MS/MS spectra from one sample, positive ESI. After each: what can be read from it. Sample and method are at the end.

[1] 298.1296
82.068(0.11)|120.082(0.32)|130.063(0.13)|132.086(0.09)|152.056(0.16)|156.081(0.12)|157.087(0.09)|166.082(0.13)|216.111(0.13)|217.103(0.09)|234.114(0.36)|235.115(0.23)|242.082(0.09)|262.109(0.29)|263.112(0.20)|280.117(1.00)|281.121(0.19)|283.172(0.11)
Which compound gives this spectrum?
C14H20NO6+; most likely C14H19NO6 as [M+H]+. No structure assigned. This scan alone may not settle the call. Estimated probability 0.89. Retention 0.9 min.
Candidates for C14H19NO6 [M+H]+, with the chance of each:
- O=C(O)C(Cc1ccccc1)NCC(=O)C(O)C(O)CO: 11%
- none of these: 89%
Fragment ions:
- 280.117 C14H18NO5+ (loss of H2O)
- 262.109 C14H16NO4+ (loss of 2 H2O)
- 234.114 C13H16NO3+ (loss of CH2O2 + H2O)
- 157.087 C8H13O3+
- 156.081 C11H10N+
- 152.056 C4H10NO5+
- 120.082 C8H10N+

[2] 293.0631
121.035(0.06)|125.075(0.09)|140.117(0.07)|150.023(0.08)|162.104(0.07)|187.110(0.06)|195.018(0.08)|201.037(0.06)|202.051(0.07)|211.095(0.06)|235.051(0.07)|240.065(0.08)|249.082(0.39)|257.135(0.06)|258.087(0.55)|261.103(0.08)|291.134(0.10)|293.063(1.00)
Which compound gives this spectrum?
No confident formula. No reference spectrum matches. Retention 0.9 min.

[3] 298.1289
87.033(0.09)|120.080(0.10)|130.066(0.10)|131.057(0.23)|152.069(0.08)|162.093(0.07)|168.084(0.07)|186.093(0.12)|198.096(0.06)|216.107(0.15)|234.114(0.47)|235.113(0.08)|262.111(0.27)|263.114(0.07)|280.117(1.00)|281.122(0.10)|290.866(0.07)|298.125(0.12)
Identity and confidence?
Ion formula C14H20NO6+; adduct and structure open. This scan alone may not settle the call. Retention 0.9 min.

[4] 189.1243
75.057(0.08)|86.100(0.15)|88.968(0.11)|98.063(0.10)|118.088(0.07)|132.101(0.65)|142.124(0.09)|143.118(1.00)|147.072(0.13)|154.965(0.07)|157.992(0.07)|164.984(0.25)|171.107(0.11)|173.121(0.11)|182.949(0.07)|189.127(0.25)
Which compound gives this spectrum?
Mass differences fit CH2O2 to 143.118. Fragments with one fitting formula: 143.118 C7H15N2O+. No confident formula. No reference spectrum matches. Retention 0.9 min.

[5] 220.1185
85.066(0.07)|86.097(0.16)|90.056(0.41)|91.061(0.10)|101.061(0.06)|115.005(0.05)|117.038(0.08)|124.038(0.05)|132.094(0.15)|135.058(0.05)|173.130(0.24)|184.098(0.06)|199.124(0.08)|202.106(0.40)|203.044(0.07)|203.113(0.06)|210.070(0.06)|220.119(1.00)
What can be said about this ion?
Ion formula C9H18NO5+; adduct and structure open. Retention 0.9 min.

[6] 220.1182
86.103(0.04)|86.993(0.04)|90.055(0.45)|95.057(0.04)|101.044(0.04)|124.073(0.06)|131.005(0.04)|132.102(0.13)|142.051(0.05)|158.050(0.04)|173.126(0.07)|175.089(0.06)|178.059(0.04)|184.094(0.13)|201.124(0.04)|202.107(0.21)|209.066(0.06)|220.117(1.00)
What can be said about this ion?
Tentatively pantothenic acid, CC(C)(CO)C(O)C(=O)NCCC(=O)O (C9H17NO5, [M+H]+). Retention 0.9 min.

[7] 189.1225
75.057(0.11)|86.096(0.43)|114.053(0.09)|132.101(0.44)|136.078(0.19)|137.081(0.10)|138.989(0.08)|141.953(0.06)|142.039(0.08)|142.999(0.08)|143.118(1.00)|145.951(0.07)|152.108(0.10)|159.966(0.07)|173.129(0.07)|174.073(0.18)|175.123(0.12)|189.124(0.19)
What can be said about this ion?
Mass differences fit CH2O2 to 143.118. Fragments with one fitting formula: 86.096 C5H12N+. Often a marker: 86.096 (leucine or isoleucine immonium); isomers are possible. No confident formula. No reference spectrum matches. Retention 1.0 min.

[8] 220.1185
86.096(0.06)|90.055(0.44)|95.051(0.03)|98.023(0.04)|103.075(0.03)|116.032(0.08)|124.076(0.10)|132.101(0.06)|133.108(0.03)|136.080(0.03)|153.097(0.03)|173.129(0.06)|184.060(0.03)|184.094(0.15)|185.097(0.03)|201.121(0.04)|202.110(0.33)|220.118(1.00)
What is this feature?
[M+H]+ of C9H17NO5, probably pantothenic acid, CC(C)(CO)C(O)C(=O)NCCC(=O)O. This scan alone may not settle the call. Estimated probability 0.86. Retention 1.0 min.
Candidates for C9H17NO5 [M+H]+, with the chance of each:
- pantothenic acid, CC(C)(CO)C(O)C(=O)NCCC(=O)O: 86%
- none of these: 14%
Fragment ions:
- 220.118 precursor
- 132.101 C6H14NO2+ (loss of C3H4O3)
- 124.076 C7H10NO+ (loss of C2H8O4)
- 103.075 C5H11O2+ from *C(O)C(C)(C)CO
- 98.023 C4H4NO2+
- 90.055 C3H8NO2+
- 86.096 C5H12N+

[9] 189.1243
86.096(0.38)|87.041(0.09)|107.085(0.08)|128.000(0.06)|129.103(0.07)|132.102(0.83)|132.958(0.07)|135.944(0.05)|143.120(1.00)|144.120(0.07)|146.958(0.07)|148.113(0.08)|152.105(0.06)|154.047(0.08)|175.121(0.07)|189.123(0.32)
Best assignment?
Mass differences fit CH2O2 to 143.120. Fragments with one fitting formula: 132.102 C6H14NO2+, 107.085 C8H11+. No confident formula. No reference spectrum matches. Retention 1.0 min.

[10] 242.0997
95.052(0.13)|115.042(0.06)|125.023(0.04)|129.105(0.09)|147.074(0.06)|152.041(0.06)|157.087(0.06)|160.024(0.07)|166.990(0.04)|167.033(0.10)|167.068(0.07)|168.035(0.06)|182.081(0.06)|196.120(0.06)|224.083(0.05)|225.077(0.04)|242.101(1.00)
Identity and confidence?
Ion formula C9H17NNaO5+; adduct and structure open. This ion alone may not settle the call. Retention 1.0 min.

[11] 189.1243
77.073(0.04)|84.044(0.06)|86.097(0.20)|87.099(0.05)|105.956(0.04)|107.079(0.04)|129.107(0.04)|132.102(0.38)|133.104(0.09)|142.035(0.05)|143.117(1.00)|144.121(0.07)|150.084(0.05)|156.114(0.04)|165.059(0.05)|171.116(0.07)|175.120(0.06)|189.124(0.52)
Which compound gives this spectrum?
Fragments with one fitting formula: 132.102 C6H14NO2+, 84.044 C4H6NO+. No confident formula. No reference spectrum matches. Retention 1.0 min.

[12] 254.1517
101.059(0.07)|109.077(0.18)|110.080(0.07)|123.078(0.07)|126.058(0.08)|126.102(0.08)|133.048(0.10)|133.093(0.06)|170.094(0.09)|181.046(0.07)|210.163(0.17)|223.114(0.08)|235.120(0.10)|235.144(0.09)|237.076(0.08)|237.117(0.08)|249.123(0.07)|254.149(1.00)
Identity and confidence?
Mass differences fit CO2 to 210.163. Fragments with one fitting formula: 126.102 C6H12N3+. No confident formula. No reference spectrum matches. Retention 1.1 min.

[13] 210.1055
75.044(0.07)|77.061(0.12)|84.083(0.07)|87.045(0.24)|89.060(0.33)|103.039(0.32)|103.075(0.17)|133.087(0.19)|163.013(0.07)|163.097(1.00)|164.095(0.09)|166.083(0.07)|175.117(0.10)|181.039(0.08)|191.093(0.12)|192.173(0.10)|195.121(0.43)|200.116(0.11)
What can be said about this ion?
No confident formula. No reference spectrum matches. Retention 1.1 min.

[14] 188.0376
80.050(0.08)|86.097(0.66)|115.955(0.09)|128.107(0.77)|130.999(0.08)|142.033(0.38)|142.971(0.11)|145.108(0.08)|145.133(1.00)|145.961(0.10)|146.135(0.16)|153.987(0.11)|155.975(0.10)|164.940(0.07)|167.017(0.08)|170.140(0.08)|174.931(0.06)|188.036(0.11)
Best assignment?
Mass differences fit CH2O2 to 142.033. Fragments with one fitting formula: 80.050 C5H6N+. No confident formula. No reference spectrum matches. Retention 1.5 min.

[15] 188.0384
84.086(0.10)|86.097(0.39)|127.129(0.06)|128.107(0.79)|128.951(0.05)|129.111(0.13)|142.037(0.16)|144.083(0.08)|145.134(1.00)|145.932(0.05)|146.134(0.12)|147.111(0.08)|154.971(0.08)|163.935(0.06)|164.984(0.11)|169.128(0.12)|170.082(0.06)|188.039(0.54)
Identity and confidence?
No confident formula. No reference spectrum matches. Retention 1.5 min.

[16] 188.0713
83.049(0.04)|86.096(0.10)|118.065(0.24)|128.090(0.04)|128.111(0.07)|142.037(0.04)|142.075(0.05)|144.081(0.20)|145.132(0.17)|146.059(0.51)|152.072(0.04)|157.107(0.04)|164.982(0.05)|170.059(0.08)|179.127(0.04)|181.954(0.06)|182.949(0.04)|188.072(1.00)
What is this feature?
Ion formula C11H10NO2+; adduct and structure open. This scan alone may not settle the call. Retention 1.6 min.

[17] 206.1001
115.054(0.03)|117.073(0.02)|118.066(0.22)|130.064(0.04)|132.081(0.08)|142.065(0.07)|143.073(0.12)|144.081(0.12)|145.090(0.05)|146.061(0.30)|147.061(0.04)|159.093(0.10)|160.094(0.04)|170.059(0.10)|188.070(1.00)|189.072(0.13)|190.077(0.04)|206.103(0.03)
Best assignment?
[M+H]+ of C11H12N2O2, probably Tryptophan, NC(Cc1c[nH]c2ccccc12)C(=O)O. What was isolated is the M+1 isotope of that ion. Estimated probability 0.75. Retention 1.6 min.

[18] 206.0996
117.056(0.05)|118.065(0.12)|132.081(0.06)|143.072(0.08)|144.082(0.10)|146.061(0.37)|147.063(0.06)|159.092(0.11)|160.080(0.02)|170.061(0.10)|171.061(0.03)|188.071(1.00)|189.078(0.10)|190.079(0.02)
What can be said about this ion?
Fragments with one fitting formula: 132.081 C9H10N+, 118.065 C8H8N+. No confident formula. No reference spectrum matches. Retention 1.7 min.

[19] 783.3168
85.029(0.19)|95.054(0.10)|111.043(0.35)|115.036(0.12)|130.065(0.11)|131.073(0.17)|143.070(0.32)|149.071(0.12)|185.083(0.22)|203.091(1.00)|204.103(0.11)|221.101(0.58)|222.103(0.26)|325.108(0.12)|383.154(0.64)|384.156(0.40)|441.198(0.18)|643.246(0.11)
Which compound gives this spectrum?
Fragments with one fitting formula: 143.070 C7H11O3+, 130.065 C9H8N+. No confident formula. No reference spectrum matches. Retention 1.7 min.

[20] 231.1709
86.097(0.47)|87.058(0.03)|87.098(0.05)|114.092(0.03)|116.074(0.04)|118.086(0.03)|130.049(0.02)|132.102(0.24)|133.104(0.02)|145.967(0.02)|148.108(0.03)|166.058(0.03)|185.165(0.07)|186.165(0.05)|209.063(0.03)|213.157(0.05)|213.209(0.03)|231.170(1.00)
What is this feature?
C11H23N2O3+; most likely C11H22N2O3 as [M+H]+. No structure assigned. This scan alone may not settle the call. Estimated probability 0.90. Retention 1.8 min.
Candidates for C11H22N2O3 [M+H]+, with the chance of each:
- Valylleucine, CC(C)CC(NC(=O)C(N)C(C)C)C(=O)O: 7%
- ValylIsoleucine, CCC(C)C(NC(=O)C(N)C(C)C)C(=O)O: 6%
- Leucylvaline, CC(C)CC(N)C(=O)NC(C(=O)O)C(C)C: 5%
- CCCCNCC(=O)NC(C(=O)O)C(C)C: 3%
- 2-(5-aminopentanoylamino)-4-methylpentanoic acid, CC(C)CC(NC(=O)CCCCN)C(=O)O: 3%
- none of these: 76%
Fragment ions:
- 231.170 precursor
- 185.165 C10H21N2O+ (loss of CH2O2)
- 132.102 C6H14NO2+ (loss of C5H9NO)
- 130.049 C5H8NO3+
- 118.086 C5H12NO2+
- 114.092 C6H12NO+
- 86.097 C5H12N+

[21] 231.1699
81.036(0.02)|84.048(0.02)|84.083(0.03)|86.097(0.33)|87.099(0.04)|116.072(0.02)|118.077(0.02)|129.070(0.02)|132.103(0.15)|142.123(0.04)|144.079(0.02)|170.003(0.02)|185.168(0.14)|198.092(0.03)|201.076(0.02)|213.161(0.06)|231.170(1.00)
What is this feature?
C11H23N2O3+; most likely C11H22N2O3 as [M+H]+. No structure assigned. Likely class: Carboxylic acids and derivatives. This scan alone may not settle the call. Estimated probability 0.91. Retention 1.8 min.
Candidates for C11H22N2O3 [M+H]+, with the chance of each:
- Valylleucine, CC(C)CC(NC(=O)C(N)C(C)C)C(=O)O: 7%
- ValylIsoleucine, CCC(C)C(NC(=O)C(N)C(C)C)C(=O)O: 6%
- Leucylvaline, CC(C)CC(N)C(=O)NC(C(=O)O)C(C)C: 5%
- CCCCNCC(=O)NC(C(=O)O)C(C)C: 3%
- 2-(5-aminopentanoylamino)-4-methylpentanoic acid, CC(C)CC(NC(=O)CCCCN)C(=O)O: 3%
- none of these: 76%
Fragment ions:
- 231.170 precursor
- 142.123 C8H16NO+ (loss of C3H7NO2)
- 132.103 C6H14NO2+ (loss of C5H9NO)
- 86.097 C5H12N+

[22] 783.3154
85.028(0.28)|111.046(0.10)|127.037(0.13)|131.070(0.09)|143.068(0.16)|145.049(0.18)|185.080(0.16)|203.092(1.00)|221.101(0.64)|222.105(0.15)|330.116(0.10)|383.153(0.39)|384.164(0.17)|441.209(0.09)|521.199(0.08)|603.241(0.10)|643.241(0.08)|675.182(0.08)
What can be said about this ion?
Fragments with one fitting formula: 131.070 C6H11O3+, 85.028 C4H5O2+. No confident formula. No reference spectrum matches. Retention 1.8 min.

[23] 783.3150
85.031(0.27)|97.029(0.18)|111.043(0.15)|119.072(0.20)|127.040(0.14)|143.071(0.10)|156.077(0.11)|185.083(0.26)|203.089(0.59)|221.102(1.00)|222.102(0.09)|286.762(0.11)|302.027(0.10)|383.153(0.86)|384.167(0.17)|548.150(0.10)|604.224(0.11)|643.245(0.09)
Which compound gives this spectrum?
Fragments with one fitting formula: 156.077 C6H10N3O2+. No confident formula. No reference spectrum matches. Retention 1.8 min.

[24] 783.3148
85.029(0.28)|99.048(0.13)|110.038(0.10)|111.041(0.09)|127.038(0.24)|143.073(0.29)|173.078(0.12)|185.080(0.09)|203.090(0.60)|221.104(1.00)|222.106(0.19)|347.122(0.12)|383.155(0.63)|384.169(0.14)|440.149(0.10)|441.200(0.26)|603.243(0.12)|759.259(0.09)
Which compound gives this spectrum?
Fragments with one fitting formula: 85.029 C4H5O2+. No confident formula. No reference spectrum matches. Retention 1.8 min.

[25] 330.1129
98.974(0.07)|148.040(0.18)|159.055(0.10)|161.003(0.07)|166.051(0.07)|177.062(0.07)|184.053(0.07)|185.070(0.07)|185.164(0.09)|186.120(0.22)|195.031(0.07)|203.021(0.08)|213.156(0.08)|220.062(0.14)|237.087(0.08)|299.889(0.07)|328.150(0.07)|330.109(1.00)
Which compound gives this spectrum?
No confident formula. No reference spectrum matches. Retention 1.8 min.

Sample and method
Species: Homo sapiens
Mass spectrometer: maXis
Study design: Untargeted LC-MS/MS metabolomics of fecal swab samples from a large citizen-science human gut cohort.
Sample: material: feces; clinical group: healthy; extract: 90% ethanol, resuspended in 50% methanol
Title: AmericanGut3K dataset
